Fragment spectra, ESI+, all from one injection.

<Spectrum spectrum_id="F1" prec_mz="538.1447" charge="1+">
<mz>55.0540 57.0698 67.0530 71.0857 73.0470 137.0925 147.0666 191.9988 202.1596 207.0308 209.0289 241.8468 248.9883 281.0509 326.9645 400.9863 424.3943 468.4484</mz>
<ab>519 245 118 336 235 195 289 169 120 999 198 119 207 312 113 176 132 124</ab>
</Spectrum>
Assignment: Likely siloxane background ion. This scan alone may not settle the call. Estimated probability 0.93. Observed at 9.0 min.

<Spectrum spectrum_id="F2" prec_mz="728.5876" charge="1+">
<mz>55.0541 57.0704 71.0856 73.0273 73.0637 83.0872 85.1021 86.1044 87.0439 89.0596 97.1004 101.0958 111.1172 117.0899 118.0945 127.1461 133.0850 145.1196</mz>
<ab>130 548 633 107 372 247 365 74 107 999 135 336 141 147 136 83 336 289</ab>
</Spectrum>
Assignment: Tentatively CCCCCCCCCCCCCCCCCCOCCOCCOCCOCCOCCOCCOCCOCCOCCOCCO or a related isomer (C38H78O11, [M+NH4]+). Likely class: Organooxygen compounds. Estimated probability 0.66. Observed at 8.8 min.
Peaks:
- m/z 55.0541 C4H7+
- m/z 57.0704 C4H9+
- m/z 71.0856 C5H11+
- m/z 85.1021 C6H13+
- m/z 87.0439 C4H7O2+
- m/z 97.1004 C7H13+
- m/z 101.0958 C6H13O+
- m/z 111.1172 C8H15+
Chance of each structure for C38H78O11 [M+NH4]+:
- CCCCCCCCCCCCCCCCCCOCCOCCOCCOCCOCCOCCOCCOCCOCCOCCO, p=0.66
- other, p=0.34

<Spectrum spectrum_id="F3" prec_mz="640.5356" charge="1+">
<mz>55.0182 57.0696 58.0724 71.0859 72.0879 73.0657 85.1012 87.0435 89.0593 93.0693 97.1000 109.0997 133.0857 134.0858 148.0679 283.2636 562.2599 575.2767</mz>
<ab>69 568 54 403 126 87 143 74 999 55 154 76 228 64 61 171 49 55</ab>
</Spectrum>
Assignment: Tentatively CCCCCCCCCCCCCCCCCCOCCOCCOCCOCCOCCOCCOCCOCCO or a related isomer (C34H70O9, [M+NH4]+). Likely class: Organooxygen compounds. Estimated probability 0.59. Observed at 9.0 min.
Peaks:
- m/z 55.0182 C3H3O+
- m/z 57.0696 C4H9+
- m/z 71.0859 C5H11+
- m/z 73.0657 C4H9O+
- m/z 85.1012 C6H13+
- m/z 87.0435 C4H7O2+
- m/z 93.0693 C7H9+
- m/z 283.2636 C18H35O2+
Chance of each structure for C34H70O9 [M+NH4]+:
- CCCCCCCCCCCCCCCCCCOCCOCCOCCOCCOCCOCCOCCOCCO, p=0.59
- other, p=0.41

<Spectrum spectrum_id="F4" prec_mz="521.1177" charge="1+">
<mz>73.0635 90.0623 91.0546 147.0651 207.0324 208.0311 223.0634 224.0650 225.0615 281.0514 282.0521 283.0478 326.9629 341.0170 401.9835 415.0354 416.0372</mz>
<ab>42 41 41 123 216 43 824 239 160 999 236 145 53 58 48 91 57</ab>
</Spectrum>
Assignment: Likely siloxane background ion. Estimated probability 0.95. Observed at 9.0 min.

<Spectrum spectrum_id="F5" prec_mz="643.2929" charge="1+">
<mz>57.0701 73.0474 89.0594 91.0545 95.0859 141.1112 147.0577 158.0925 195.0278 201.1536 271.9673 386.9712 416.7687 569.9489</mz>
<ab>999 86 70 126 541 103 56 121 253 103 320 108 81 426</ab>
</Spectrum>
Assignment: Likely formula C33H50O7P2 ([M+Na]+, ion C33H50NaO7P2+). Another ion of the same compound would help confirm this. Estimated probability 0.72. Observed at 8.9 min.
Peaks:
- m/z 57.0701 C4H9+
- m/z 91.0545 C7H7+
- m/z 95.0859 C7H11+

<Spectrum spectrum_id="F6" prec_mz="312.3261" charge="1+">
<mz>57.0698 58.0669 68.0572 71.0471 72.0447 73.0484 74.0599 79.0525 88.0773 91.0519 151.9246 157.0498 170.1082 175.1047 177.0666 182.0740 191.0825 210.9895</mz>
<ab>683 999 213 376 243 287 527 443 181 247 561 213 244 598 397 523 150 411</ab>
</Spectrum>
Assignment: Ion formula C20H42NO+; adduct and structure open. This scan alone may not settle the call. Much of the strong signal is not assigned to this ion. Observed at 8.7 min.

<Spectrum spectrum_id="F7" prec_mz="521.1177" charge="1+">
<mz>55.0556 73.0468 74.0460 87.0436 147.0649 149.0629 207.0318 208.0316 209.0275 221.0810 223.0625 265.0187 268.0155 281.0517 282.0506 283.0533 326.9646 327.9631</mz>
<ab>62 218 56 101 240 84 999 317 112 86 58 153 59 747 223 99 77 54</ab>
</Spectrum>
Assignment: Likely siloxane background ion. Estimated probability 0.95. Observed at 9.0 min.

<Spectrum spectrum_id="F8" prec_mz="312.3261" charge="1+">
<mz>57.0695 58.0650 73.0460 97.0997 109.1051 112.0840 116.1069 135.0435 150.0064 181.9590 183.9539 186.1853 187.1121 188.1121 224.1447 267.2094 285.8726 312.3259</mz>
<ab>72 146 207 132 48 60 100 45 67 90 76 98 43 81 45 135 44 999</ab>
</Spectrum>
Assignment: Tentative composition C20H42NO+. Observed at 8.8 min.

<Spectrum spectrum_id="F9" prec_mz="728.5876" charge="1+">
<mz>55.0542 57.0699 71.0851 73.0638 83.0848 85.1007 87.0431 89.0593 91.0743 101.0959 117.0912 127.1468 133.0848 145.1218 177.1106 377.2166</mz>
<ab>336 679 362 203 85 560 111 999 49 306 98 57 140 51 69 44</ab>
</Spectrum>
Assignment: Tentatively CCCCCCCCCCCCCCCCCCOCCOCCOCCOCCOCCOCCOCCOCCOCCOCCO or a related isomer (C38H78O11, [M+NH4]+). Likely class: Organooxygen compounds. Estimated probability 0.67. Observed at 8.7 min.
Peaks:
- m/z 55.0542 C4H7+
- m/z 57.0699 C4H9+
- m/z 71.0851 C5H11+
- m/z 73.0638 C4H9O+
- m/z 83.0848 C6H11+
- m/z 85.1007 C6H13+
- m/z 87.0431 C4H7O2+
- m/z 101.0959 C6H13O+
- m/z 117.0912 C6H13O2+
- m/z 145.1218 C8H17O2+
- m/z 377.2166 C18H33O8+
Chance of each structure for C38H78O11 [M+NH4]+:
- CCCCCCCCCCCCCCCCCCOCCOCCOCCOCCOCCOCCOCCOCCOCCOCCO, p=0.67
- other, p=0.33

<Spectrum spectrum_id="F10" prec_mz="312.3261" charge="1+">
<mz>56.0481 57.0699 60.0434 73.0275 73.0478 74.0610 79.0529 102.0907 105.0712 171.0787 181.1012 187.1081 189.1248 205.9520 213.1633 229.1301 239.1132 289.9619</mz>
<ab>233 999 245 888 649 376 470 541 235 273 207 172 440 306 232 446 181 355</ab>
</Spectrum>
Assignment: Tentative composition C20H42NO+. Observed at 8.8 min.

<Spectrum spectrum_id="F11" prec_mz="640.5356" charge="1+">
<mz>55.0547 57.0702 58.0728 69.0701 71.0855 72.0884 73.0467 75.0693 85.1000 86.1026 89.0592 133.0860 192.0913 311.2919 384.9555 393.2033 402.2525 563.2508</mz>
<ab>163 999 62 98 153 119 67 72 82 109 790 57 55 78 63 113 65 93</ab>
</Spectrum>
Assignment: Likely formula C34H70O9 ([M+NH4]+, ion C34H74NO9+). Likely class: Organooxygen compounds. Estimated probability 0.74. Observed at 9.0 min.
Peaks:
- m/z 55.0547 C4H7+
- m/z 57.0702 C4H9+
- m/z 69.0701 C5H9+
- m/z 71.0855 C5H11+
Chance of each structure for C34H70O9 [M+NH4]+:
- CCCCCCCCCCCCCCCCCCOCCOCCOCCOCCOCCOCCOCCOCCO, p=0.50
- other, p=0.50

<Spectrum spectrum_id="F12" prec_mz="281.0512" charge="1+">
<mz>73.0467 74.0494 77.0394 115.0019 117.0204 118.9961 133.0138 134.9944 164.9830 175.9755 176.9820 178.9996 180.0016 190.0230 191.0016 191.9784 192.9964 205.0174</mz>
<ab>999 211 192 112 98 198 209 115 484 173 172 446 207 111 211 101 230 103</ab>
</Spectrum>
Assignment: Likely siloxane background ion. This scan alone may not settle the call. Estimated probability 0.93. Observed at 9.0 min.

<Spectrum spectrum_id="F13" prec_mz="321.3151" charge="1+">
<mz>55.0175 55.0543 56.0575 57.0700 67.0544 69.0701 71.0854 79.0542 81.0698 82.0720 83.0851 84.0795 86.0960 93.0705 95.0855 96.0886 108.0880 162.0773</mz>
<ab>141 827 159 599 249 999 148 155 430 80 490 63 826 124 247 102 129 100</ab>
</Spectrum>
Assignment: By mass alone: 95.0855 C7H11+, 93.0705 C7H9+, 86.0960 C5H12N+, 83.0851 C6H11+, 81.0698 C6H9+, 79.0542 C6H7+, 71.0854 C5H11+, 69.0701 C5H9+, 67.0544 C5H7+, 57.0700 C4H9+, 55.0543 C4H7+, 55.0175 C3H3O+. Commonly read as 86.0960 (leucine or isoleucine immonium), though other structures fit. No confident formula. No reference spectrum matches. Observed at 8.8 min.

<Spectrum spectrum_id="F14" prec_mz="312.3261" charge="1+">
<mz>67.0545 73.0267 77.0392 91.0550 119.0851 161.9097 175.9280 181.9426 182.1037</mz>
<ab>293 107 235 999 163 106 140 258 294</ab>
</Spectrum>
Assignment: Tentative composition C20H42NO+. Observed at 8.8 min.

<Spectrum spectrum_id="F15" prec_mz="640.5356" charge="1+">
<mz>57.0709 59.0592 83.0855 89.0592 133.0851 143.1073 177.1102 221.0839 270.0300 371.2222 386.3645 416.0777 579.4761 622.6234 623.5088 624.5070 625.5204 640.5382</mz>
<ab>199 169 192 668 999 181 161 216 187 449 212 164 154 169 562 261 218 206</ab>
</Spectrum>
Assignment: Tentative composition C34H74NO9+. Observed at 9.1 min.

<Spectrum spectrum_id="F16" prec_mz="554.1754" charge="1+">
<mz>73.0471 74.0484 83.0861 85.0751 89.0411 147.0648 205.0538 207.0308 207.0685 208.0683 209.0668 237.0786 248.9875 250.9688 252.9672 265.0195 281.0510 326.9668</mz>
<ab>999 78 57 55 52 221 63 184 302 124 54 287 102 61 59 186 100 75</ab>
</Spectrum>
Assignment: By mass alone: 85.0751 C4H9N2+, 83.0861 C6H11+. No confident formula. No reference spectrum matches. Observed at 8.8 min.

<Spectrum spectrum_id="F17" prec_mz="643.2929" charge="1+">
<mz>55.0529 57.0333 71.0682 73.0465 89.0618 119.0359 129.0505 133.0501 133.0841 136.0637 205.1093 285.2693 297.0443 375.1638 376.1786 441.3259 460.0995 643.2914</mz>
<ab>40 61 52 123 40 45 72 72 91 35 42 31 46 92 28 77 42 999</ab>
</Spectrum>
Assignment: Tentative composition C33H50NaO7P2+. Another ion of the same compound would help confirm this. Observed at 8.9 min.

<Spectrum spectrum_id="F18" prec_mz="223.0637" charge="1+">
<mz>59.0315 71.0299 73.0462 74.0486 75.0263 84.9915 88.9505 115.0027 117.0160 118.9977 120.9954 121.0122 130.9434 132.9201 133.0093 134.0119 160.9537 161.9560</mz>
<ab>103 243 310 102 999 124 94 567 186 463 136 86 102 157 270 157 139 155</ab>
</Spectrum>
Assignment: No confident formula. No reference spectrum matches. Observed at 9.0 min.

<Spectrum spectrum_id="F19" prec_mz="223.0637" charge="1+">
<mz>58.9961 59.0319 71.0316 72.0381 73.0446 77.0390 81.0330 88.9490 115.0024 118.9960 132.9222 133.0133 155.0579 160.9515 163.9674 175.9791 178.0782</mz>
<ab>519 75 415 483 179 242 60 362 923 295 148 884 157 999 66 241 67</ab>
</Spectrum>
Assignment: By mass alone: 77.0390 C6H5+. No confident formula. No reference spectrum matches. Observed at 9.0 min.

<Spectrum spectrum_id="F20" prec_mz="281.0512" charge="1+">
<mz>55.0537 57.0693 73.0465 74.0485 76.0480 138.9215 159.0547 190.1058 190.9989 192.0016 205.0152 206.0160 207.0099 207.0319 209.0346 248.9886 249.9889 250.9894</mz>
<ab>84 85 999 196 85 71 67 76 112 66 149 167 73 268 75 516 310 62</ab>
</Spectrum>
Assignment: Likely siloxane background ion. Estimated probability 0.95. Observed at 9.0 min.

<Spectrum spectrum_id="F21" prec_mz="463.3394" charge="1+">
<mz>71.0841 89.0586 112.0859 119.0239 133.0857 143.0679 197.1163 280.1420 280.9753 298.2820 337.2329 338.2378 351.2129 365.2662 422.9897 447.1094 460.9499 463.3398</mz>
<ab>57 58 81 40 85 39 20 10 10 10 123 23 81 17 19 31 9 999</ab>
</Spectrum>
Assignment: Tentative composition C26H48NaO5+. Another ion of the same compound would help confirm this. Estimated probability 0.70. Observed at 8.7 min.
Peaks:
- m/z 143.0679 C5H12NaO3+
- m/z 197.1163 C11H17O3+
- m/z 337.2329 C18H34NaO4+
- m/z 351.2129 C18H32NaO5+
- m/z 365.2662 C20H38NaO4+
- m/z 463.3398 C26H48NaO5+ precursor

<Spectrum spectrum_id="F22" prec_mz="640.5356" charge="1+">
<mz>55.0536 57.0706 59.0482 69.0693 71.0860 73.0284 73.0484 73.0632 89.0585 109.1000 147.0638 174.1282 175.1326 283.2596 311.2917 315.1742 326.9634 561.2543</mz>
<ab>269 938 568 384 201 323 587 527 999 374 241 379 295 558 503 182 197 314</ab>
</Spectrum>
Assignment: Tentative composition C34H74NO9+. Observed at 9.1 min.

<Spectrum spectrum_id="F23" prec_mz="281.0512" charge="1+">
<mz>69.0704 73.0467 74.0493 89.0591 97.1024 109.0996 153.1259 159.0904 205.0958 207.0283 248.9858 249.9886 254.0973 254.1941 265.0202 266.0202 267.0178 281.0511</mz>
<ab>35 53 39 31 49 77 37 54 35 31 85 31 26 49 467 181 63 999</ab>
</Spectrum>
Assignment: Likely siloxane background ion. This scan alone may not settle the call. Estimated probability 0.93. Observed at 9.0 min.

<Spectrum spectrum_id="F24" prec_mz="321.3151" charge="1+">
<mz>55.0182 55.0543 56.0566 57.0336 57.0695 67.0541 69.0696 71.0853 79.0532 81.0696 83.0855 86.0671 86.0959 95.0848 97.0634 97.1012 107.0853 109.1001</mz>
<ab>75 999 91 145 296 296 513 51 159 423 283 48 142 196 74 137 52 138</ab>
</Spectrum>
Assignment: By mass alone: 107.0853 C8H11+, 97.1012 C7H13+, 95.0848 C7H11+, 86.0959 C5H12N+, 83.0855 C6H11+, 81.0696 C6H9+, 71.0853 C5H11+, 69.0696 C5H9+, 67.0541 C5H7+, 57.0695 C4H9+, 57.0336 C3H5O+, 55.0543 C4H7+, 55.0182 C3H3O+. No confident formula. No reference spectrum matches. Observed at 8.8 min.

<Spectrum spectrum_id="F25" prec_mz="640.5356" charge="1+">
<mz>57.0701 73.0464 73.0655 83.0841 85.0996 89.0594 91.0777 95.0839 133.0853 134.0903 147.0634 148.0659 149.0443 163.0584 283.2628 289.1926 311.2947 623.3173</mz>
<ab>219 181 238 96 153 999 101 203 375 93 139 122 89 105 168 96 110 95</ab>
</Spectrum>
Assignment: Likely formula C34H70O9 ([M+NH4]+, ion C34H74NO9+). Likely class: Organooxygen compounds. Estimated probability 0.74. Observed at 9.1 min.
Peaks:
- m/z 57.0701 C4H9+
- m/z 73.0655 C4H9O+
- m/z 149.0443 C5H9O5+
- m/z 283.2628 C18H35O2+
- m/z 311.2947 C20H39O2+
Chance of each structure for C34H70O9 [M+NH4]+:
- CCCCCCCCCCCCCCCCCCOCCOCCOCCOCCOCCOCCOCCOCCO, p=0.38
- CCCCCCCCCCOCCOCCOCCOCCOCCOCCOCCOCCOCCCCCCCC, p=0.09
- other, p=0.53

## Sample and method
Instrument: 6545 Q-TOF LC/MS
Study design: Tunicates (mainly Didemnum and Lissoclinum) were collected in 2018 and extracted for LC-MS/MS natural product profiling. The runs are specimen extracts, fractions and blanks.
Run type: blank
Method: Agilent 6545 Q-TOF LC/MS
Study: South African Tunicate 2018 collection in Algoa Bay
Keywords: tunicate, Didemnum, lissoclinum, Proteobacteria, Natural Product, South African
